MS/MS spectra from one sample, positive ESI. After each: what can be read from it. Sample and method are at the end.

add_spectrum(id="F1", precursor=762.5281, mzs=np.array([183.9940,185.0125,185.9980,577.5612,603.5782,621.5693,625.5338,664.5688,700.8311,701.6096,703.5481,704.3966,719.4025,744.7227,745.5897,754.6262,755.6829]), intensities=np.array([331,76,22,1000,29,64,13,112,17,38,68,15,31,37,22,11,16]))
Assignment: Ion formula probably C40H77NO10P+. This scan alone may not settle the call. Retention 50.6 min.

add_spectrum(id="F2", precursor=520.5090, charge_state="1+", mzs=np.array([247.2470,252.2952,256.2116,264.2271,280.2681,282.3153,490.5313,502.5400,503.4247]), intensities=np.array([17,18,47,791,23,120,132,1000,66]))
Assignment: The ion is C34H66NO2+. This scan alone may not settle the call. Much of the strong signal is not assigned to this ion. Retention 49.9 min.

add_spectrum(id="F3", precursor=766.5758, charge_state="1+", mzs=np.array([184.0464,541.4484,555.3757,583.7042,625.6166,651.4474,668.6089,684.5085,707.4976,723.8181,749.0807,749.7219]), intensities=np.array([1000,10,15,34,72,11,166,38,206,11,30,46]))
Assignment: Ion formula probably C44H81NO7P+. This scan alone may not settle the call. Retention 51.3 min.

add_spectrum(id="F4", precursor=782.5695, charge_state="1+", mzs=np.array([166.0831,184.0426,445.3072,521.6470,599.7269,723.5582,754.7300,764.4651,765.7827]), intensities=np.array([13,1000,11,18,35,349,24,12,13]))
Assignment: Ion formula probably C44H81NO8P+. Retention 50.5 min.

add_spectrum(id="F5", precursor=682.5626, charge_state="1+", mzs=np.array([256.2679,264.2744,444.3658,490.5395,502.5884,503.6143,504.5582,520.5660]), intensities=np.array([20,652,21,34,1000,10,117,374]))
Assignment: Ion formula probably C40H76NO7+. Much of the strong signal is not assigned to this ion. Retention 49.9 min.

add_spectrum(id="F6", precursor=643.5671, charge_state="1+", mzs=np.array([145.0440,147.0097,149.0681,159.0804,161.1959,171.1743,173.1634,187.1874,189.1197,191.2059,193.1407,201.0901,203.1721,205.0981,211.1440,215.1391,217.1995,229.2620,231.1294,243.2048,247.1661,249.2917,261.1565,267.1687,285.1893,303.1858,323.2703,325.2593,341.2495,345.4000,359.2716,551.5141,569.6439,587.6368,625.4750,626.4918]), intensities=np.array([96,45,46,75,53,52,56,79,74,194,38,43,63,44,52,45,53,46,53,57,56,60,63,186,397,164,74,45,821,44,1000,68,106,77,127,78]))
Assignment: Ion formula probably C42H75O4+. This scan alone may not settle the call. Retention 50.7 min.

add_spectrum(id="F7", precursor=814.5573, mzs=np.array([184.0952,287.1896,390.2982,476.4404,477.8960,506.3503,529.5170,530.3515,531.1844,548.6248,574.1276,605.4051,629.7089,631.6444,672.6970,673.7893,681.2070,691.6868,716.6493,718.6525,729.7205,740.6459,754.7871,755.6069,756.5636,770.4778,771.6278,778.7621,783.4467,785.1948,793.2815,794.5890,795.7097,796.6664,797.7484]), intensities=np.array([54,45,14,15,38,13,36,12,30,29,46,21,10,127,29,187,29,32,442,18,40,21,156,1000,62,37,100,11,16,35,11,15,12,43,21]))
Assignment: Ion formula probably C42H82NNaO10P+. Much of the strong signal is not assigned to this ion. Retention 51.1 min.

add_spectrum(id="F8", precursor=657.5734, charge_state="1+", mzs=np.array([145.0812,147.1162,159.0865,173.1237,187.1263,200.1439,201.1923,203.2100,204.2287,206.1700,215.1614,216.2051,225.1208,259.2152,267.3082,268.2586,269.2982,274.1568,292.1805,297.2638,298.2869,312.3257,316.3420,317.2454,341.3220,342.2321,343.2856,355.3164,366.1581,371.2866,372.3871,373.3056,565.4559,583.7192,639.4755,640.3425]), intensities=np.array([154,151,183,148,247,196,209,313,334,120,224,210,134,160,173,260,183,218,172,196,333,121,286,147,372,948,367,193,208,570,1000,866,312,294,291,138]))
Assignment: Ion formula probably C43H75O4+. The selected precursor is its M+2 isotope peak. Retention 50.0 min.

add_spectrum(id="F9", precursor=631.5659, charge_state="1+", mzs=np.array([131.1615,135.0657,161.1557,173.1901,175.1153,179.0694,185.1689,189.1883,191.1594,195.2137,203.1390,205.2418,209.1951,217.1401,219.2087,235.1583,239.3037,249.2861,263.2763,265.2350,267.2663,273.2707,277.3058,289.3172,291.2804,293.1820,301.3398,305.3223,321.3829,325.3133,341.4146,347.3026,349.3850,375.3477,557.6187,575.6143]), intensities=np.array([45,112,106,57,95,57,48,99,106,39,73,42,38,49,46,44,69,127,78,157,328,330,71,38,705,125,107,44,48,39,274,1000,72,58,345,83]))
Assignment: Ion formula probably C41H75O4+. This scan alone may not settle the call. Retention 50.9 min.

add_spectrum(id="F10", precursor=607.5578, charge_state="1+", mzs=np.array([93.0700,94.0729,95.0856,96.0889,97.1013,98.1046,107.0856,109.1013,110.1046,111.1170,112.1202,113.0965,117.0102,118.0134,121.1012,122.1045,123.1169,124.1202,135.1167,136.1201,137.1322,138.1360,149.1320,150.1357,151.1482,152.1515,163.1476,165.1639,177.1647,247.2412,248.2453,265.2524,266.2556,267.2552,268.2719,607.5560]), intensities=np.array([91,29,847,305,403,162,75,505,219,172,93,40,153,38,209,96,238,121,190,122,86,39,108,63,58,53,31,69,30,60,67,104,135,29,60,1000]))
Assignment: Ion formula probably C39H73O4+. The selected precursor is its M+2 isotope peak. (p = 0.60). Retention 51.0 min.

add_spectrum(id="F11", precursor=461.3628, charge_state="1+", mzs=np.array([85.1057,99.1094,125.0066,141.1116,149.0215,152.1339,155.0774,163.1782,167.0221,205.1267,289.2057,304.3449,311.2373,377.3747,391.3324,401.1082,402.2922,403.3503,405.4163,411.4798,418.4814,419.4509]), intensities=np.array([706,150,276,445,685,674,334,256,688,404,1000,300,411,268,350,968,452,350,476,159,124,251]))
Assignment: Ion formula probably C29H49O4+. This scan alone may not settle the call. Retention 50.5 min.

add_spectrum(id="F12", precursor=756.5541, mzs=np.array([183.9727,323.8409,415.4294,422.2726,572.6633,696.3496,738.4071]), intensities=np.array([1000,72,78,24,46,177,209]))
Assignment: Ion formula probably C42H79NO8P+. This scan alone may not settle the call. Much of the strong signal is not assigned to this ion. Retention 49.9 min.

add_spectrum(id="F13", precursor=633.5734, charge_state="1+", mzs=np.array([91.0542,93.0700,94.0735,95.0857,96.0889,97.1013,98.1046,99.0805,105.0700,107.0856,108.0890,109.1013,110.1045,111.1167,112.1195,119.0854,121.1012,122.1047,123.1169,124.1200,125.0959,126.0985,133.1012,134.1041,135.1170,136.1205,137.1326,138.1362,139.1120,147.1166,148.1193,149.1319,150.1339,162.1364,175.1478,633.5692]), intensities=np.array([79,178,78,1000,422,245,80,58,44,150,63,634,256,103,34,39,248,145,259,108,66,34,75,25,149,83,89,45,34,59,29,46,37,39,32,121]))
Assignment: Ion formula probably C41H75O4+. The selected precursor is its M+2 isotope peak. (p = 0.53). Retention 51.0 min.

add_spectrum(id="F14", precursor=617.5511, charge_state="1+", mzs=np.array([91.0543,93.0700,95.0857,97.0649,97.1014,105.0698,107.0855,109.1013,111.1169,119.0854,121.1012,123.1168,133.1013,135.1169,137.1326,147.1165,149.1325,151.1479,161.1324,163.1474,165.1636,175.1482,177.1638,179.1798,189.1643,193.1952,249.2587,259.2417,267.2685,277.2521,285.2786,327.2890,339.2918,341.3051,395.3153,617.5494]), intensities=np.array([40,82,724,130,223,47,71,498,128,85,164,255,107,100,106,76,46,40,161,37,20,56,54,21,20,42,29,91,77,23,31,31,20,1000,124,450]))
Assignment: Ion formula probably C40H73O4+. Retention 50.0 min.
Fragment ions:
91.0543 C7H7+
93.0700 C7H9+
95.0857 C7H11+
97.0649 C6H9O+
97.1014 C7H13+
105.0698 C8H9+
107.0855 C8H11+
109.1013 C8H13+
111.1169 C8H15+
119.0854 C9H11+
121.1012 C9H13+
123.1168 C9H15+
133.1013 C10H13+
135.1169 C10H15+
137.1326 C10H17+
147.1165 C11H15+
149.1325 C11H17+
161.1324 C12H17+
175.1482 C13H19+
177.1638 C13H21+
193.1952 C14H25+
259.2417 C19H31+
267.2685 C18H35O+
341.3051 C21H41O3+
395.3153 C24H43O4+
617.5494 C40H73O4+ precursor

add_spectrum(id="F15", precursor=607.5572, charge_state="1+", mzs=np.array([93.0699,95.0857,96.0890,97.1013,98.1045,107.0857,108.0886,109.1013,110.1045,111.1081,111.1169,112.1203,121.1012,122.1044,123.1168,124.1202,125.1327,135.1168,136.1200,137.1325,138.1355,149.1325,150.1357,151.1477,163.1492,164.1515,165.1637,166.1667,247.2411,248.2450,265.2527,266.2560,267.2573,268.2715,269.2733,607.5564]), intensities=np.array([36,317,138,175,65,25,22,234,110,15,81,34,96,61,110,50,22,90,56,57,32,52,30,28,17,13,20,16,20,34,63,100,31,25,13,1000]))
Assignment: Ion formula probably C39H73O4+. Retention 49.9 min.

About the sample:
Sample origin: Homo sapiens
MS platform: LTQ Orbitrap Velos
Preparation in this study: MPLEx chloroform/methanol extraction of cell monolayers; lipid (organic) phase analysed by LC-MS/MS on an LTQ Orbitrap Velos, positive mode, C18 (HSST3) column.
Run details: method: lipidomics LC-MS/MS, positive mode, C18 column, LTQ Orbitrap Velos; strain: Calu-3; time: 0 h; extract: MPLEx chloroform/methanol, organic phase (lipids); material: cultured lung cells, lipid extract; treatment: mock infection
Dataset: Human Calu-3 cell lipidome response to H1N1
